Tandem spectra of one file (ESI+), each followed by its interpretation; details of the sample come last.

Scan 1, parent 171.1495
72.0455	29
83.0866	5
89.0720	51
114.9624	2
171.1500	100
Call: Low-mass fragments fit 89.0720 C3H9N2O+, 83.0866 C6H11+, 72.0455 C3H6NO+. No confident formula. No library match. tR 2034 s.

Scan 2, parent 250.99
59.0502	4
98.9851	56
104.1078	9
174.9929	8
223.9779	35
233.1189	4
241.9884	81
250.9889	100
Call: Reads as inorganic or metal-containing ion. Confidence 0.80. tR 2034 s.

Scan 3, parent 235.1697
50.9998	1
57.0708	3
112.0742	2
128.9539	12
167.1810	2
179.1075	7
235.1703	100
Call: Low-mass fragments fit 167.1810 C12H23+, 57.0708 C4H9+. No confident formula. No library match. tR 2035 s.

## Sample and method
Organism: Mycobacterium_sp
Instrument: Q Exactive
Preparation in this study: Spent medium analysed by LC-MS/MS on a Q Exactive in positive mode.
Method: Q Exactive, positive mode, LC-MS/MS
Material: spent medium
Strain: URHB0044
Treatment: bacterial isolate incubation in plant exudates
Data set: Avena isolates exudates uptake
Tags: Avena, isolates, exudates, uptake
Accession: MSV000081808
